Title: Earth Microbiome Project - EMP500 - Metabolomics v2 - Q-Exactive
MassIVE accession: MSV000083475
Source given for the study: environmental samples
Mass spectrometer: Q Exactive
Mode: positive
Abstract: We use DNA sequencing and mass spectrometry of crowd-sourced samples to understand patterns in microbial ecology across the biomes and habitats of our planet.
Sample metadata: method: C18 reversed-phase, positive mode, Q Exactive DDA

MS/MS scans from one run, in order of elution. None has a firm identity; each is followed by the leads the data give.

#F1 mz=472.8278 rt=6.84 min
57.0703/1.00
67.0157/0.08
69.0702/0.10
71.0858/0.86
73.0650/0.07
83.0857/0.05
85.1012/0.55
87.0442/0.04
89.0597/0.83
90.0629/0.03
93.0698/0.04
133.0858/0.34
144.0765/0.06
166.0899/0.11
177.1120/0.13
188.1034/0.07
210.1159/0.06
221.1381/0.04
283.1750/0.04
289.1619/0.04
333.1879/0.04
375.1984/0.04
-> Small ions: 144.0765 C5H10N3O2+, 133.0858 C6H13O3+, 89.0597 C4H9O2+, 85.1012 C6H13+, 83.0857 C6H11+, 73.0650 C4H9O+, 71.0858 C5H11+, 69.0702 C5H9+. Often a marker: 133.0858 (polyethylene glycol unit), 89.0597 (polyethylene glycol unit); isomers are possible. No formula scored well. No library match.

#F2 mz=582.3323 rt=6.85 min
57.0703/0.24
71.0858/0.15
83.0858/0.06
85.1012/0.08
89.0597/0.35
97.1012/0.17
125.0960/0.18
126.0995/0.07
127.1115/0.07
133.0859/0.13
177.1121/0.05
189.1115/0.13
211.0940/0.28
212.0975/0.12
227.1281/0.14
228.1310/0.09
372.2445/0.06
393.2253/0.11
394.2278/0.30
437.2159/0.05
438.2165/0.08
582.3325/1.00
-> Ion formula probably C29H50NaO10+.

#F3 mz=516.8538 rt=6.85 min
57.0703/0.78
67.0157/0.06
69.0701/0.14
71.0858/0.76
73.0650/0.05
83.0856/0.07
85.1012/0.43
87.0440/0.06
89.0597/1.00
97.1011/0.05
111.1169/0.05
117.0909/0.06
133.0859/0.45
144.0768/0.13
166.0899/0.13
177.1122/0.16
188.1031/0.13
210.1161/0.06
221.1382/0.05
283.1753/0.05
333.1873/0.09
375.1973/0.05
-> Small ions: 144.0768 C5H10N3O2+, 133.0859 C6H13O3+, 117.0909 C6H13O2+, 97.1011 C7H13+, 89.0597 C4H9O2+, 87.0440 C4H7O2+, 85.1012 C6H13+, 83.0856 C6H11+, 73.0650 C4H9O+, 71.0858 C5H11+, 69.0701 C5H9+. Often a marker: 133.0859 (polyethylene glycol unit), 89.0597 (polyethylene glycol unit); isomers are possible. No formula scored well. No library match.

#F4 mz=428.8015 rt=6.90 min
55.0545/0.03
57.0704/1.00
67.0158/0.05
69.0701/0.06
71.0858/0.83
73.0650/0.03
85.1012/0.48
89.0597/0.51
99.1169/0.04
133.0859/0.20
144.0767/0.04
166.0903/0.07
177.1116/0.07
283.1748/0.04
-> Small ions: 133.0859 C6H13O3+, 89.0597 C4H9O2+, 85.1012 C6H13+, 71.0858 C5H11+, 69.0701 C5H9+. Often a marker: 133.0859 (polyethylene glycol unit), 89.0597 (polyethylene glycol unit); isomers are possible. No formula scored well. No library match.

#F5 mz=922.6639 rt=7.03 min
57.0703/0.32 [C4H9+]
69.0702/0.03
71.0858/0.34 [C5H11+]
73.0650/0.11 [C4H9O+]
85.1012/0.22 [C6H13+]
87.0441/0.17 [C4H7O2+]
89.0597/1.00 [C4H9O2+]
99.1168/0.04 [C7H15+]
117.0910/0.09 [C6H13O2+]
131.0703/0.05 [C6H11O3+]
133.0858/0.44 [C6H13O3+]
177.1118/0.11 [C8H17O4+]
-> [M+NH4]+ of C45H92O17; a weak lead is CCCCCCCCCCCCCOCCOCCOCCOCCOCCOCCOCCOCCOCCOCCOCCOCCOCCOCCOCCOCCO or something close to it. (p = 0.51).
Ranked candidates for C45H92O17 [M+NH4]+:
CCCCCCCCCCCCCOCCOCCOCCOCCOCCOCCOCCOCCOCCOCCOCCOCCOCCOCCOCCOCCO: 33%
CC(C)CCCCCCCCCCOCCOCCOCCOCCOCCOCCOCCOCCOCCOCCOCCOCCOCCOCCOCCOCCO: 9%
other: 58%

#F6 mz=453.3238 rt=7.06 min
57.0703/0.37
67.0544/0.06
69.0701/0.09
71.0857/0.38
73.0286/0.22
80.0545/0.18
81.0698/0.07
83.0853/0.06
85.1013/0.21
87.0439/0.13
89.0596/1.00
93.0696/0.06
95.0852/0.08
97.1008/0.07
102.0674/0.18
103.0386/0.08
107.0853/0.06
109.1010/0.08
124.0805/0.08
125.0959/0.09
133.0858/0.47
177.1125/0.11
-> Ion formula probably C30H42N2Na+. Another ion of the same compound would help confirm this.

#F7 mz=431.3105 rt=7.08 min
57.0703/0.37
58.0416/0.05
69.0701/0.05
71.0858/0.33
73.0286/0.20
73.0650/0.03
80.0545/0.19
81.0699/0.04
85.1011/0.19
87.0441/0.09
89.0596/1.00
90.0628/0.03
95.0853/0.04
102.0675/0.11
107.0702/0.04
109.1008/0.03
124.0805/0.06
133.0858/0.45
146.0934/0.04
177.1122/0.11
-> Small ions: 133.0858 C6H13O3+, 89.0596 C4H9O2+, 87.0441 C4H7O2+, 85.1011 C6H13+, 73.0286 C3H5O2+, 71.0858 C5H11+. Often a marker: 133.0858 (polyethylene glycol unit), 89.0596 (polyethylene glycol unit); isomers are possible. No formula scored well. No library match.

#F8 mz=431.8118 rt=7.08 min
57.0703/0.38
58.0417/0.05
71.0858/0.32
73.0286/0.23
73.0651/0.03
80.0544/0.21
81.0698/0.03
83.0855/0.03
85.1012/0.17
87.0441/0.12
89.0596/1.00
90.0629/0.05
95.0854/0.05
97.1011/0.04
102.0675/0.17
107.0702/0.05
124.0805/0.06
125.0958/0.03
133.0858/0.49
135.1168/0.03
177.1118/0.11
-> Small ions: 133.0858 C6H13O3+, 107.0702 C4H11O3+, 95.0854 C7H11+, 89.0596 C4H9O2+, 87.0441 C4H7O2+, 85.1012 C6H13+, 73.0286 C3H5O2+, 71.0858 C5H11+, 57.0703 C4H9+. Often a marker: 133.0858 (polyethylene glycol unit), 89.0596 (polyethylene glycol unit); isomers are possible. No formula scored well. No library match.

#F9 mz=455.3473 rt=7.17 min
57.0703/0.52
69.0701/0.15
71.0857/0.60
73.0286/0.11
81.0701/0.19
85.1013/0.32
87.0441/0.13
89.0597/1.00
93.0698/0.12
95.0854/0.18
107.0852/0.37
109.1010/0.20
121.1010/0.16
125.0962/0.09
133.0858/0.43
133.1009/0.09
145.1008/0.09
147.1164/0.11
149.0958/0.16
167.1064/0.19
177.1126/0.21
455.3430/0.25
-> Small ions: 149.0958 C10H13O+, 147.1164 C11H15+, 145.1008 C11H13+, 133.1009 C10H13+, 133.0858 C6H13O3+, 121.1010 C9H13+, 109.1010 C8H13+, 107.0852 C8H11+, 95.0854 C7H11+, 93.0698 C7H9+, 89.0597 C4H9O2+, 87.0441 C4H7O2+, 85.1013 C6H13+, 81.0701 C6H9+, 73.0286 C3H5O2+, 71.0857 C5H11+, 69.0701 C5H9+, 57.0703 C4H9+. Often a marker: 133.0858 (polyethylene glycol unit), 89.0597 (polyethylene glycol unit); isomers are possible. No formula scored well. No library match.

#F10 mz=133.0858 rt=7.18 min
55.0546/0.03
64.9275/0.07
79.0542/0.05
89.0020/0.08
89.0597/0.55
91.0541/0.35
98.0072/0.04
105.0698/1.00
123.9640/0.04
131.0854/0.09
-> Ion formula C6H13O3+; adduct and structure open. Another ion of the same compound would help confirm this.

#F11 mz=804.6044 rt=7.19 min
57.0704/0.38 [C4H9+]
69.0701/0.08 [C5H9+]
71.0858/0.49 [C5H11+]
73.0650/0.10 [C4H9O+]
83.0856/0.07 [C6H11+]
85.1012/0.32 [C6H13+]
87.0439/0.16 [C4H7O2+]
89.0597/1.00 [C4H9O2+]
97.1015/0.03
103.0391/0.07 [C4H7O3+]
107.0700/0.04
109.1019/0.03
113.1325/0.03
117.0911/0.14 [C6H13O2+]
131.0703/0.04 [C6H11O3+]
133.0859/0.63 [C6H13O3+]
177.1122/0.18 [C8H17O4+]
221.1375/0.04
-> [M+NH4]+ of C40H82O14; a weak lead is CCCCCCCCCCCCCCOCCOCCOCCOCCOCCOCCOCCOCCOCCOCCOCCOCCOCCO or something close to it. Class: Organooxygen compounds. (p = 0.52).
Ranked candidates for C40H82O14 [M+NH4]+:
CCCCCCCCCCCCCCOCCOCCOCCOCCOCCOCCOCCOCCOCCOCCOCCOCCOCCO: 52%
other: 48%

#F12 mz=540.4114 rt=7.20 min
57.0703/0.54 [C4H9+]
59.0495/0.12 [C3H7O+]
69.0701/0.06 [C5H9+]
71.0857/0.71 [C5H11+]
83.0858/0.07 [C6H11+]
85.1012/0.42 [C6H13+]
87.0441/0.18 [C4H7O2+]
89.0596/1.00 [C4H9O2+]
93.0698/0.09 [C7H9+]
97.1013/0.09 [C7H13+]
99.1165/0.07 [C7H15+]
103.0388/0.96 [C4H7O3+]
103.0754/0.15 [C5H11O2+]
107.0702/0.07 [C4H11O3+]
131.0703/0.09 [C6H11O3+]
133.0858/0.63 [C6H13O3+]
147.0649/0.09 [C6H11O4+]
175.0962/0.08 [C8H15O4+]
177.1123/0.22 [C8H17O4+]
327.2015/0.10 [C14H31O8+]
341.1807/0.10 [C14H29O9+ loss of C13H29N]
523.4232/0.06
-> [M+NH4]+ of C27H54O9; a weak lead is CCCCCCCCCCCCCOCCOCCOCCOCCOCCOCCOCC(=O)O or something close to it. Class: Carboxylic acids and derivatives. (p = 0.67).
Ranked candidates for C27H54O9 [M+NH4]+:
CCCCCCCCCCCCCOCCOCCOCCOCCOCCOCCOCC(=O)O: 67%
other: 33%

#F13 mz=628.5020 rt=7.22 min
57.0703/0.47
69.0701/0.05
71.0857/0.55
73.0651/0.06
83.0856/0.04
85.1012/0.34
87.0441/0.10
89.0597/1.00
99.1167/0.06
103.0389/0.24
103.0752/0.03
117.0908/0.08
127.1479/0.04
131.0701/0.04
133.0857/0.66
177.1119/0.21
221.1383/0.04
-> Small ions: 133.0857 C6H13O3+, 117.0908 C6H13O2+, 103.0389 C4H7O3+, 99.1167 C7H15+, 89.0597 C4H9O2+, 87.0441 C4H7O2+, 85.1012 C6H13+, 73.0651 C4H9O+, 71.0857 C5H11+, 69.0701 C5H9+, 57.0703 C4H9+. Often a marker: 133.0857 (polyethylene glycol unit), 89.0597 (polyethylene glycol unit); isomers are possible. No formula scored well. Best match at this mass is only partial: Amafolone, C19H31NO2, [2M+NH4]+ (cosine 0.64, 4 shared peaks).

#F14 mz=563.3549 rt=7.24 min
81.0699/0.07 [C6H9+]
83.0853/0.03 [C6H11+]
93.0702/0.04 [C7H9+]
95.0853/0.06 [C7H11+]
97.1011/0.04 [C7H13+]
107.0850/0.04 [C8H11+]
109.1014/0.05 [C8H13+]
125.0961/0.05
135.0787/0.04 [C7H12NaO+]
145.8675/0.03
163.1119/0.04 [C11H15O+]
189.1126/0.03 [C9H17O4+]
211.0926/0.07
308.8506/0.04
319.2234/0.15 [C18H32NaO3+]
375.2520/0.15 [C23H35O4+ loss of C7H17NaO4]
379.2144/0.03
383.3292/0.07 [C25H44NaO+ loss of C5H8O7]
500.9984/0.04
537.6210/0.04
563.3547/1.00 [C30H52NaO8+ precursor]
-> Ion formula probably C30H52NaO8+.

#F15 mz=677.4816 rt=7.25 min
67.0544/0.10 [C5H7+]
81.0699/0.07 [C6H9+]
83.0858/0.08 [C6H11+]
95.0855/0.15 [C7H11+]
97.1013/0.08 [C7H13+]
107.0858/0.08 [C8H11+]
125.0956/0.14
186.0324/0.06
227.1280/0.09 [C12H19O4+]
411.7738/0.05
467.0092/0.06
491.7646/0.07
519.0806/0.06
677.4814/1.00 [C34H70NaO11+ precursor]
-> [M+Na]+ of C34H70O11; a weak lead is CCCCCCCCCCCCCCOCCOCCOCCOCCOCCOCCOCCOCCOCCOCCO or something close to it. Class: Organooxygen compounds. Another ion of the same compound would help confirm this. (p = 0.51)

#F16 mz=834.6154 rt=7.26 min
57.0703/0.25 [C4H9+]
71.0857/0.26 [C5H11+]
73.0648/0.06 [C4H9O+]
83.0857/0.03
85.1011/0.19 [C6H13+]
87.0441/0.14 [C4H7O2+]
89.0597/1.00 [C4H9O2+]
117.0909/0.07 [C6H13O2+]
131.0693/0.04
133.0856/0.50 [C6H13O3+]
175.0959/0.04
177.1115/0.11 [C8H17O4+]
683.4710/0.03
-> Likely formula C41H84O15 ([M+NH4]+, ion C41H88NO15+). Class: Organooxygen compounds. (p = 0.83).
Ranked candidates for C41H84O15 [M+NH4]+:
CCCCCCCCCCCCCOCCOCCOCCOCCOCCOCCOCCOCCOCCOCCOCCOCCOCCOCCO: 28%
CC(C)CCCCCCCCCCOCCOCCOCCOCCOCCOCCOCCOCCOCCOCCOCCOCCOCCOCCO: 6%
other: 66%

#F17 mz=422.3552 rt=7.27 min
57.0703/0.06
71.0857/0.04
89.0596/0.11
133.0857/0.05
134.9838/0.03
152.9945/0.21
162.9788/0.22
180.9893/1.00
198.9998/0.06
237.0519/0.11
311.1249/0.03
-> Ion formula probably C23H49O6+. What was isolated is the M+1 isotope of that ion.

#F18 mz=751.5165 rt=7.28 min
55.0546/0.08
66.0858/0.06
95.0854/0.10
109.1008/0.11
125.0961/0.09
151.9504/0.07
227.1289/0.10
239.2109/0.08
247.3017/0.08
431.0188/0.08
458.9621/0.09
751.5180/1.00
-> Ion formula C37H76NaO13+; adduct and structure open. Another ion of the same compound would help confirm this.

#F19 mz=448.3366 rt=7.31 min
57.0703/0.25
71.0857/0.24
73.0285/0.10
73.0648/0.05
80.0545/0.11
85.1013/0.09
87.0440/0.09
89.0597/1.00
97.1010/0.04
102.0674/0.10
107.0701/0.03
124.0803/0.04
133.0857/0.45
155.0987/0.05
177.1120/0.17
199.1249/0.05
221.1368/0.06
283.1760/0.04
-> Small ions: 133.0857 C6H13O3+, 89.0597 C4H9O2+, 87.0440 C4H7O2+, 85.1013 C6H13+, 73.0648 C4H9O+, 73.0285 C3H5O2+, 71.0857 C5H11+, 57.0703 C4H9+. Often a marker: 133.0857 (polyethylene glycol unit), 89.0597 (polyethylene glycol unit); isomers are possible. No formula scored well. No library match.

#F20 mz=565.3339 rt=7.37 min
57.0703/0.16 [C4H9+]
67.0544/0.08 [C5H7+]
71.0858/0.03 [C5H11+]
81.0699/0.05 [C6H9+]
83.0854/0.04 [C6H11+]
97.1010/0.09 [C7H13+]
107.0854/0.04 [C8H11+]
109.1012/0.18 [C8H13+]
125.0960/0.07
127.1113/0.10 [C8H15O+]
173.1160/0.04
189.1113/0.10 [C9H17O4+]
195.0986/0.14 [C9H16NaO3+]
211.0937/0.18 [C9H16NaO4+]
227.1271/0.10 [C12H19O4+]
249.1092/0.04 [C12H18NaO4+]
355.2483/0.03 [C20H35O5+]
371.2412/0.06 [C18H36NaO6+ loss of C11H14O3]
377.2290/0.20 [C20H34NaO5+ loss of C9H16O4]
393.2241/0.16 [C20H34NaO6+ loss of C9H16O3]
421.2182/0.12 [C21H34NaO7+ loss of C8H16O2]
565.3334/1.00 [C29H50NaO9+ precursor]
-> Ion formula probably C29H50NaO9+.

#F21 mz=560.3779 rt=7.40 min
57.0704/0.55 [C4H9+]
60.0559/0.08
67.0543/0.38 [C5H7+]
81.0702/0.09 [C6H9+]
93.0698/0.12 [C7H9+]
95.0855/0.15 [C7H11+]
97.1012/0.45 [C7H13+]
107.0853/0.17 [C8H11+]
109.1011/0.69 [C8H13+]
125.0959/0.76
127.1113/0.23 [C8H15O+]
137.0965/0.08 [C9H13O+]
153.0909/0.08 [C9H13O2+]
171.1008/0.10 [C9H15O3+]
173.1169/0.12 [C9H17O3+]
189.1120/0.58 [C9H17O4+]
227.1273/1.00 [C12H19O4+]
355.2470/0.51 [C20H35O5+]
371.2428/0.41 [C20H35O6+ loss of C9H19NO3]
381.2270/0.28
399.2382/0.51 [C21H35O7+ loss of C8H19NO2]
525.3401/0.20 [C29H49O8+ loss of H2O + NH3]
-> Ion formula probably C29H54NO9+.

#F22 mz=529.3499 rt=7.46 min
57.0703/0.07 [C4H9+]
81.0701/0.09 [C6H9+]
89.0596/0.21
95.0856/0.12 [C7H11+]
109.1010/0.13 [C8H13+]
119.0854/0.14 [C9H11+]
125.0962/0.08
135.1164/0.09 [C10H15+]
147.1168/0.08 [C11H15+]
159.1168/0.09 [C12H15+]
187.1118/0.15 [C13H15O+]
189.1637/0.44 [C14H21+]
191.1790/0.09 [C14H23+]
203.1788/0.09 [C15H23+]
219.1386/0.09 [C14H19O2+]
363.2119/0.07
387.2475/0.13
413.2654/0.10 [C24H38NaO4+ loss of C6H12O2]
451.3181/0.13 [C28H44NaO3+ loss of C2H6O3]
469.3299/0.15 [C30H45O4+ loss of H5NaO2]
511.3385/0.19 [C30H48NaO5+ loss of H2O]
529.3517/1.00 [C30H50NaO6+ precursor]
-> Ion formula probably C30H50NaO6+. Another ion of the same compound would help confirm this. (p = 0.72)
